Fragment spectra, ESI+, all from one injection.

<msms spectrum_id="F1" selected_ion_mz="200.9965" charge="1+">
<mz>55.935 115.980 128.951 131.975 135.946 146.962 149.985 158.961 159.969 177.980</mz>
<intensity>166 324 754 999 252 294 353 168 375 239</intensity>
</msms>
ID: Likely inorganic or metal-containing ion. Confidence 0.80. tR 8.4 min.

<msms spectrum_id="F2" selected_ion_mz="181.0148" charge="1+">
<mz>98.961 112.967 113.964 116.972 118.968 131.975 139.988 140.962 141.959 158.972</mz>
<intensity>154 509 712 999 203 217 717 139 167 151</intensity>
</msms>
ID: Likely inorganic or metal-containing ion. Confidence 0.80. tR 8.3 min.

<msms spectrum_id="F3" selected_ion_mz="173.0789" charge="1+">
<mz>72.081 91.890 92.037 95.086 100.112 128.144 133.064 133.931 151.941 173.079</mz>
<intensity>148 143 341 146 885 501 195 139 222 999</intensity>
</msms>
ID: Best ion formula, uncertain: C6H14NaO4+. This ion alone may not settle the call. Much of the strong signal is not assigned to this ion. tR 8.3 min.

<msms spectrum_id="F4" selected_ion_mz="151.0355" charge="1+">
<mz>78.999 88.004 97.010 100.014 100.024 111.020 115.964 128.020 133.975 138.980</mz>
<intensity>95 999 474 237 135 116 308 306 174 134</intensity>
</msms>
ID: Reads as magnesium adduct ion (MgC5H7N2O2+). A better scan would help confirm this. Confidence 0.77. tR 8.3 min.

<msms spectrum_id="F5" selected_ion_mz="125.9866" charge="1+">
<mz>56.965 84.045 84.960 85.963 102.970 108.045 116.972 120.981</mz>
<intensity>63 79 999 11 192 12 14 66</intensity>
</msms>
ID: Reads as calcium adduct ion (CaC3H4NO2+). Confidence 0.65. tR 8.4 min.

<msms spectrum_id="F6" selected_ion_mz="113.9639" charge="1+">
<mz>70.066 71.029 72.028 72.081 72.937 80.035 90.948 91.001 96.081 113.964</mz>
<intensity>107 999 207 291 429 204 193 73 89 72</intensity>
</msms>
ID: Reads as iron adduct ion (FeC2H4NO+). A better scan would help confirm this. Confidence 0.95. tR 8.5 min.

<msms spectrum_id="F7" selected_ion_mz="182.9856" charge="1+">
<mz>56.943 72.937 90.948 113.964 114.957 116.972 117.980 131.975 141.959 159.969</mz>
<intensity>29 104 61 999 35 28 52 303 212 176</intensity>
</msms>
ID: Likely inorganic or metal-containing ion. Confidence 0.80. tR 8.5 min.

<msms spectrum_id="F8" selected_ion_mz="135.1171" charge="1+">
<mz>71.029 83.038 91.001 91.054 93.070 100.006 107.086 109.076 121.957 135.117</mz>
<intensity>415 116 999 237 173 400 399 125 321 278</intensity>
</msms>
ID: Composition C10H15+; not identified further. A better scan would help confirm this. Much of the strong signal is not assigned to this ion. tR 8.3 min.

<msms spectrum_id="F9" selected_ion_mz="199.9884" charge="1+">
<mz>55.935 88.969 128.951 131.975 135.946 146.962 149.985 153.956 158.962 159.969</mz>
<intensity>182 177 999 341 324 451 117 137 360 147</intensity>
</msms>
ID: Likely inorganic or metal-containing ion. Confidence 0.80. tR 8.4 min.

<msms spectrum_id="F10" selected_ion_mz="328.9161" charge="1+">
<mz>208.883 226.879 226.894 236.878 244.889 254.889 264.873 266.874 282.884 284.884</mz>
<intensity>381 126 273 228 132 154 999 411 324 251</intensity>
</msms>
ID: Likely inorganic or metal-containing ion. Confidence 0.80. tR 8.4 min.

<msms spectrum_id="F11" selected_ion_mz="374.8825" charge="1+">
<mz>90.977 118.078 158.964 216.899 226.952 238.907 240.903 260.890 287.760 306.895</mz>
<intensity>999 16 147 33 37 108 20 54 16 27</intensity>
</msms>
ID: Likely inorganic or metal-containing ion. Confidence 0.80. tR 8.3 min.

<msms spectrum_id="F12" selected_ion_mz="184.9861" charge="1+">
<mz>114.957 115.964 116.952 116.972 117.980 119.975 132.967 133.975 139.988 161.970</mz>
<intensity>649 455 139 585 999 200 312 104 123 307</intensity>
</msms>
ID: Likely inorganic or metal-containing ion. Confidence 0.80. tR 8.3 min.

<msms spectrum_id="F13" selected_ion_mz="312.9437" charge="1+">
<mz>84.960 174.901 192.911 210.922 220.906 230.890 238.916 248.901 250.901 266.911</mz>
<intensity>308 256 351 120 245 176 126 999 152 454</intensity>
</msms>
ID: Likely inorganic or metal-containing ion. Confidence 0.80. tR 8.4 min.

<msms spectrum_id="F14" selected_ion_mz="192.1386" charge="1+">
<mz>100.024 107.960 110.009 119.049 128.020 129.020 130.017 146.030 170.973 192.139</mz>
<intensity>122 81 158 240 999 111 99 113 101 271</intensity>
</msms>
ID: Best ion formula, uncertain: C12H18NO+. Much of the strong signal is not assigned to this ion. tR 8.5 min.

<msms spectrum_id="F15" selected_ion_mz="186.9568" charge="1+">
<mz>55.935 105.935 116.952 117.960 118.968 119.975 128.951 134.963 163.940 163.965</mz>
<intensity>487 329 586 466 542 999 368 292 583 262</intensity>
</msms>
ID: Likely inorganic or metal-containing ion. Confidence 0.80. tR 8.5 min.

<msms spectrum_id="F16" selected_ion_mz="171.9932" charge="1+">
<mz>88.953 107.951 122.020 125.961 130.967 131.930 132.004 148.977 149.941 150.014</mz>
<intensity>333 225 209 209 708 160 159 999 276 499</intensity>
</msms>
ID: Likely inorganic or metal-containing ion. Confidence 0.80. tR 8.4 min.

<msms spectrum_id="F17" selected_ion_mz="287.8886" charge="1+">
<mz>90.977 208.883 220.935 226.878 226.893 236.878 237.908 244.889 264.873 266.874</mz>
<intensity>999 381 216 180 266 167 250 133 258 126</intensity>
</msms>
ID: Likely inorganic or metal-containing ion. Confidence 0.80. tR 8.4 min.

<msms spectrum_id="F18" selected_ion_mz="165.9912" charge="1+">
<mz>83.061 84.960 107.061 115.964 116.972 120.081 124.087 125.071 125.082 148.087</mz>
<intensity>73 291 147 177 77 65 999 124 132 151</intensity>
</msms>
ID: Likely inorganic or metal-containing ion. A better scan would help confirm this. Confidence 0.78. tR 8.3 min.

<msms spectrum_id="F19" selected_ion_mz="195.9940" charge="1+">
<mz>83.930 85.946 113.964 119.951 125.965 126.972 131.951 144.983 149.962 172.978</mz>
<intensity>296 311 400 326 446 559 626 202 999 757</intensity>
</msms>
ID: Likely inorganic or metal-containing ion. Confidence 0.80. tR 8.5 min.

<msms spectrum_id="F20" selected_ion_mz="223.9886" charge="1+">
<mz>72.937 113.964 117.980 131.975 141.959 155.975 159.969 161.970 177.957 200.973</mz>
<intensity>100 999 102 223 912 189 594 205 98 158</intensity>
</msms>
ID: Likely inorganic or metal-containing ion. Confidence 0.80. tR 8.5 min.

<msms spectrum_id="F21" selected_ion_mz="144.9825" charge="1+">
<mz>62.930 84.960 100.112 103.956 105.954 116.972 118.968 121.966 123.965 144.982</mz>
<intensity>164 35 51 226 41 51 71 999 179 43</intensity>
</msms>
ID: Likely inorganic or metal-containing ion. Confidence 0.80. tR 8.4 min.

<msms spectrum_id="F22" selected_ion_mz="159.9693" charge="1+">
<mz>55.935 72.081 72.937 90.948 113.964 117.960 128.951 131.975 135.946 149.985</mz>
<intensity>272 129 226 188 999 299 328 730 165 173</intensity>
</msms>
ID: Likely inorganic or metal-containing ion. Confidence 0.80. tR 8.4 min.

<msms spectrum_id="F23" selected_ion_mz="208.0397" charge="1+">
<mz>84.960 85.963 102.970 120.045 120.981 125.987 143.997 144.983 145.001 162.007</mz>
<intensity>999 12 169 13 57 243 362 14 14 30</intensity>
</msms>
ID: Reads as calcium adduct ion (CaC7H10N3O2+). Confidence 0.80. tR 8.5 min.

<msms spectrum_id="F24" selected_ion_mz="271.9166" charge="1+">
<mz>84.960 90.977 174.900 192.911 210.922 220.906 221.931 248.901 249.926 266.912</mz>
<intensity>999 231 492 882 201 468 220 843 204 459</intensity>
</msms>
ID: Likely inorganic or metal-containing ion. Confidence 0.80. tR 8.4 min.

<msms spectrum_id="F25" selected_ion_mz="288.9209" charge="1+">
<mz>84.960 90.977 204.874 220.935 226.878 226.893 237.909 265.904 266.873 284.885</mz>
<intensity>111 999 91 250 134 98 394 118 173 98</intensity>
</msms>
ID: Likely inorganic or metal-containing ion. Confidence 0.80. tR 8.4 min.

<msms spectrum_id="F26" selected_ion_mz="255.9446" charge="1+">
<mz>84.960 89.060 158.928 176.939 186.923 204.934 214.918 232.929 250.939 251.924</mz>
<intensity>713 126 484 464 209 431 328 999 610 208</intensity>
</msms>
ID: Likely inorganic or metal-containing ion. Confidence 0.80. tR 8.4 min.

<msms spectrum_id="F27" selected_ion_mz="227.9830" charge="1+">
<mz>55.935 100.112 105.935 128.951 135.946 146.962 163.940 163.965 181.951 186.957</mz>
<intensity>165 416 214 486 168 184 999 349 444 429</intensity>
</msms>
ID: Likely inorganic or metal-containing ion. Confidence 0.80. tR 8.5 min.

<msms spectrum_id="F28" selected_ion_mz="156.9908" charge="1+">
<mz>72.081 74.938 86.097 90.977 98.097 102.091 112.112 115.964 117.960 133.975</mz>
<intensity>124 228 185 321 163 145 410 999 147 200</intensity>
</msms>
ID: Likely inorganic or metal-containing ion. A better scan would help confirm this. Confidence 0.78. tR 8.3 min.

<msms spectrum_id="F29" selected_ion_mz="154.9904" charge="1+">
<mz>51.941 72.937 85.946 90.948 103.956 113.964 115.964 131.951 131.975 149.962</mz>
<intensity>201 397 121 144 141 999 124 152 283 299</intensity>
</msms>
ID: Likely inorganic or metal-containing ion. Confidence 0.80. tR 8.4 min.

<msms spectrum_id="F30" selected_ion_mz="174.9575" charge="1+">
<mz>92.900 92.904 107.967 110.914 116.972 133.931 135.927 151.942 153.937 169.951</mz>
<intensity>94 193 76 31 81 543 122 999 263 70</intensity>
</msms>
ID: Likely inorganic or metal-containing ion. Confidence 0.80. tR 8.4 min.

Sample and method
Mass spectrometer: Q Exactive
Run details: run type: blank
Study: IBD Stool Samples Metabolomics
Accession: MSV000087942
